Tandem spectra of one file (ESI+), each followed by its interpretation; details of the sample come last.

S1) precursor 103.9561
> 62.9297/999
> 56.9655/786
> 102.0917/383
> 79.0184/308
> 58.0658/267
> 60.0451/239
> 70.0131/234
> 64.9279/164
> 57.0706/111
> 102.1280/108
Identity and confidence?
Unassigned. Retention 0.6 min.

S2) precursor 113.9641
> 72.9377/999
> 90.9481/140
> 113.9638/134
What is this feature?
Likely inorganic or metal-containing ion. Estimated probability 0.80. Retention 0.5 min.

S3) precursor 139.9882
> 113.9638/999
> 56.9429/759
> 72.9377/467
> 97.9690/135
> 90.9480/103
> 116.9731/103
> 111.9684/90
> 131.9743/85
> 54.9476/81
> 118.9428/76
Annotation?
Likely inorganic or metal-containing ion. Estimated probability 0.80. Retention 0.5 min.

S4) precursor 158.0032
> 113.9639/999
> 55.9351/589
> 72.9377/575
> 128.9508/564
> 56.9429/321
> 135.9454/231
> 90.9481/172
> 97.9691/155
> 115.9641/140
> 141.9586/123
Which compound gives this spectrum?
Likely inorganic or metal-containing ion. Estimated probability 0.80. Retention 0.5 min.

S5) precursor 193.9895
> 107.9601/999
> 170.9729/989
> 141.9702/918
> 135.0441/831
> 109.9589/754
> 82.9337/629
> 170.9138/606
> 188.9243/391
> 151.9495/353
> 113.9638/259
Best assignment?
Likely inorganic or metal-containing ion. Estimated probability 0.80. Retention 0.5 min.

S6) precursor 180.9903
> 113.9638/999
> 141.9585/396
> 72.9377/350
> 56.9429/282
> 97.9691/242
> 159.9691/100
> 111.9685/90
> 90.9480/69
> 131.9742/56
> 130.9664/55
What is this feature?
Likely inorganic or metal-containing ion. Estimated probability 0.80. Retention 0.5 min.

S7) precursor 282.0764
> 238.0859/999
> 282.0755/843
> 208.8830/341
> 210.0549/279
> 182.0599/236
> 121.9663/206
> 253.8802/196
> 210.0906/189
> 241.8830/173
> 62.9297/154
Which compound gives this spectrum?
Ion C16H12NO4+, likely [M+H]+ of C16H11NO4; structure open. Retention 0.5 min.

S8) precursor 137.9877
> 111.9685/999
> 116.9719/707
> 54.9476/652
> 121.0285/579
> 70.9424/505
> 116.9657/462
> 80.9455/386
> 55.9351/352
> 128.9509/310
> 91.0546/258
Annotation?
Likely inorganic or metal-containing ion. Estimated probability 0.80. Retention 0.5 min.

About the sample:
Mass spectrometer: Q Exactive Plus
Preparation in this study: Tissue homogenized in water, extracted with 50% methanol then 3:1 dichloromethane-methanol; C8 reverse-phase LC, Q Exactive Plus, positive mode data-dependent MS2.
Run details: run type: standard; method: C8 reverse phase, positive mode ddMS2, Q Exactive Plus
Data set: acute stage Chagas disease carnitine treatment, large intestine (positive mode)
